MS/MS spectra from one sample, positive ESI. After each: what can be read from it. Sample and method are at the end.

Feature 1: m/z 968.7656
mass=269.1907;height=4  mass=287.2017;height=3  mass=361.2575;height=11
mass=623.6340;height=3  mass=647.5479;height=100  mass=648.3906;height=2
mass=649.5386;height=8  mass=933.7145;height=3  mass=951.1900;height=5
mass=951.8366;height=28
Best ion formula, uncertain: C63H102NO6+. Eluted at 1595 s.
Assigned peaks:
649.5386 = C40H73O6+
647.5479 = C40H73NO5+•
361.2575 = C19H37O6+

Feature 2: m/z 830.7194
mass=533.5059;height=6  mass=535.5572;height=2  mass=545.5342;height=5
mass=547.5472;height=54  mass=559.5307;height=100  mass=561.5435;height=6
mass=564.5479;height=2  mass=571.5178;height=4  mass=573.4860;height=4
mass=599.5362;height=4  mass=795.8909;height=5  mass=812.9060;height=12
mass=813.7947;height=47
Best ion formula, uncertain: C52H96NO6+. Eluted at 1597 s.

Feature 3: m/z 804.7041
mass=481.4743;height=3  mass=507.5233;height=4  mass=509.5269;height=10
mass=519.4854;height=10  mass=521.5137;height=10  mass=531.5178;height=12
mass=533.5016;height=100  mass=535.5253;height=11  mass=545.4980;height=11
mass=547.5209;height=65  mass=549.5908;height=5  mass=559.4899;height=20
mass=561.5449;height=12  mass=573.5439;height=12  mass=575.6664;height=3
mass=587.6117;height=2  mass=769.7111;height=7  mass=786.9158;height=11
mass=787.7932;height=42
Composition C50H94NO6+; not identified further. A better scan would help confirm this. Eluted at 1600 s.

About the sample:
Source given for the study: soil microbial community
Instrument: LTQ Orbitrap Velos Pro
Run details: time: 0 min after wet-up; treatment: dry soil, no rewetting; material: arid grassland soil; method: LC-MS/MS positive mode, reversed-phase lipidomics
Title: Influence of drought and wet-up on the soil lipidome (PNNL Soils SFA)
